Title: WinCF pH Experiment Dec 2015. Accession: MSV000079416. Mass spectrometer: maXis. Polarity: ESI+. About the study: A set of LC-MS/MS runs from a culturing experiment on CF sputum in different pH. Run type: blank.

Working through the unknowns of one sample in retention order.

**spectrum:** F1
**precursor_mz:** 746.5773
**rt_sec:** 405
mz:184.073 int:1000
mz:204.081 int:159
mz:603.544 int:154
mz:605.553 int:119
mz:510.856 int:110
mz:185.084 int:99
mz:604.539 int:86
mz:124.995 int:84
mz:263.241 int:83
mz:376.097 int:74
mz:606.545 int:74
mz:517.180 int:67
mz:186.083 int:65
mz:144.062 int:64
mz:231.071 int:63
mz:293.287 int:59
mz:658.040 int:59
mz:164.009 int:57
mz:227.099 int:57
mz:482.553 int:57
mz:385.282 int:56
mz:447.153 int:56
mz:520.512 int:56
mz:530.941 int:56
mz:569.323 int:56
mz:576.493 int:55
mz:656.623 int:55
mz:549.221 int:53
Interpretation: Best ion formula, uncertain: C40H81N3O7P+.
Assigned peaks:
204.081 = C15H10N+

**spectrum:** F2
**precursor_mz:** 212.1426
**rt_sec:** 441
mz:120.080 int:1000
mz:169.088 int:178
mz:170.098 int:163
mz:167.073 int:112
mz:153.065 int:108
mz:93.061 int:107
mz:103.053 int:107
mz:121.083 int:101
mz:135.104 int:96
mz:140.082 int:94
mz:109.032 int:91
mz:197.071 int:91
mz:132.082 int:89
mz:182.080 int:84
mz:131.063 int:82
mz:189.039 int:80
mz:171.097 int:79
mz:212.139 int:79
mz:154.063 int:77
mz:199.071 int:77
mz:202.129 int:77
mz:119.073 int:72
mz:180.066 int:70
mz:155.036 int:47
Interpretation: C15H18N+; most likely C15H17N as [M+H]+. No structure assigned.
Assigned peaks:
103.053 = C8H7+ (C7H11N lost)
120.080 = C8H10N+ (C7H8 lost)
169.088 = C12H11N+•
Candidates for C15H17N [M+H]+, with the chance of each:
N-phenyl-4-propan-2-ylaniline, CC(C)c1ccc(Nc2ccccc2)cc1: 0.35
none of these: 0.65

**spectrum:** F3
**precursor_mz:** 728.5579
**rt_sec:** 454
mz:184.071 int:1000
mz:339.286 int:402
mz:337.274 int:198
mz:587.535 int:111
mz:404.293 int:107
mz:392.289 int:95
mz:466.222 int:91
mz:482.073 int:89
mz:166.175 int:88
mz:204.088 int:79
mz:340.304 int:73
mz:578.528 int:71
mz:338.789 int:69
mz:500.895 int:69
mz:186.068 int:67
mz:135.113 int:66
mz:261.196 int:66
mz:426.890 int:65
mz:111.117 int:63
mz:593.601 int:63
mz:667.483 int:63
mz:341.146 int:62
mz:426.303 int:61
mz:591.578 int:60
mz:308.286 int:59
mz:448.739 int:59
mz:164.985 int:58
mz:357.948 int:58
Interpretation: Best ion formula, uncertain: C41H79NO7P+. Likely class: Glycerophospholipids. This scan alone may not settle the call.
Assigned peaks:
111.117 = C8H15+
337.274 = C21H37O3+
339.286 = C21H39O3+
392.289 = C20H43NO4P+
404.293 = C21H43NO4P+
587.535 = C39H71O3+ (C2H8NO4P lost)

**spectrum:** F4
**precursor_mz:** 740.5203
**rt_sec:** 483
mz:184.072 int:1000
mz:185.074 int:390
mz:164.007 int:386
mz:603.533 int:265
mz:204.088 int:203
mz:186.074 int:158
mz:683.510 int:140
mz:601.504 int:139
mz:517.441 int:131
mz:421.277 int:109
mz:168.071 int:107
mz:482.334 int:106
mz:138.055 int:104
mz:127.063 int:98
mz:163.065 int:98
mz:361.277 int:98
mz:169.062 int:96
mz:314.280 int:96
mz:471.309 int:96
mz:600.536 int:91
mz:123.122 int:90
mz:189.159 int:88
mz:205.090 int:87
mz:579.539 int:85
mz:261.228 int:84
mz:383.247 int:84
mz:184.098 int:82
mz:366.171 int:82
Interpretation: Best ion formula, uncertain: C41H75NO8P+.

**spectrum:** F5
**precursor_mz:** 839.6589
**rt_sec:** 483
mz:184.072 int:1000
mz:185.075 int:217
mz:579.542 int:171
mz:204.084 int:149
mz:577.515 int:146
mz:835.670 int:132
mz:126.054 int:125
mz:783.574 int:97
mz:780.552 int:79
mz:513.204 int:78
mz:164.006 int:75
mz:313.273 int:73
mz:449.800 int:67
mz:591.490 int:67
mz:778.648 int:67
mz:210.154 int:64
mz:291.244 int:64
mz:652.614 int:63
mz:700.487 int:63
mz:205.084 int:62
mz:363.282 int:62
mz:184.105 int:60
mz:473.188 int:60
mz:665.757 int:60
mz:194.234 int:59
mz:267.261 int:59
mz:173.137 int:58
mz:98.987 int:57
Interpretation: Likely the lipid PC O-40:5 (C48H88NO7P, [M+NH4]+).
Assigned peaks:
126.054 = C6H8NO2+
205.084 = C12H13O3+
313.273 = C19H37O3+
579.542 = C36H71N2O3+

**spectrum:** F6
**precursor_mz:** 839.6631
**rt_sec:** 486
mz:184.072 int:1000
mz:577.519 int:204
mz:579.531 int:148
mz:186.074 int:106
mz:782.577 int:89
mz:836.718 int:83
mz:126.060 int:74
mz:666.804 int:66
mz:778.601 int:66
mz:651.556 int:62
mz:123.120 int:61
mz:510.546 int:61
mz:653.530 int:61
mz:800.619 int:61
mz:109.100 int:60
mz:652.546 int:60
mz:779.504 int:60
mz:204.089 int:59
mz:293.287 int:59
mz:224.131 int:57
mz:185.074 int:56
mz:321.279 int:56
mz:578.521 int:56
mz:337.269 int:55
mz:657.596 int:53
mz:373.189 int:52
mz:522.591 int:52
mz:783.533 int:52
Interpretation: Tentatively the lipid PC O-40:5 (C48H88NO7P, [M+NH4]+). This scan alone may not settle the call.
Assigned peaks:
109.100 = C8H13+
321.279 = C21H37O2+
579.531 = C37H71O4+

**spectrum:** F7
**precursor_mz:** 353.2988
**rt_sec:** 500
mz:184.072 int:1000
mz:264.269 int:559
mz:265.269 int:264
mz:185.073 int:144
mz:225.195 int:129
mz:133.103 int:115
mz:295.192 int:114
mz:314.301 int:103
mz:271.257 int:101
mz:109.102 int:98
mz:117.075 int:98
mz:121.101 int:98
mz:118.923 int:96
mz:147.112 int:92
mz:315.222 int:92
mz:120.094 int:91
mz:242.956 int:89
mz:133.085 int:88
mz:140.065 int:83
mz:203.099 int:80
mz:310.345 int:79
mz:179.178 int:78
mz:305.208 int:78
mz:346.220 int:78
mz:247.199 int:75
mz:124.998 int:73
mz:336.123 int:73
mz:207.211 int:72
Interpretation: Low-mass fragments fit 147.112 C6H15N2O2+, 121.101 C9H13+.

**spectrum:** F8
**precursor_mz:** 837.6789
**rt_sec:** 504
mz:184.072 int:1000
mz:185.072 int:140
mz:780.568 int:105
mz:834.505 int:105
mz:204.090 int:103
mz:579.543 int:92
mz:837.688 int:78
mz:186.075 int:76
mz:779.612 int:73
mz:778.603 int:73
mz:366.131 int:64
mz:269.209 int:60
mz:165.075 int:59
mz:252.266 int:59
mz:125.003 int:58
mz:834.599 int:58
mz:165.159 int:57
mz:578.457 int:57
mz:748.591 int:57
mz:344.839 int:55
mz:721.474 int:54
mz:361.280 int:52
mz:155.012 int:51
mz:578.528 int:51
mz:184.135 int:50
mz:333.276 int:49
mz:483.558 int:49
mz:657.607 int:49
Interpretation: C49H94N2O6P+; most likely C49H93N2O6P as [M+H]+. No structure assigned.
Assigned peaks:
269.209 = C16H29O3+
579.543 = C36H71N2O3+
778.603 = C46H85NO6P+ (C3H9N lost)
837.688 = precursor
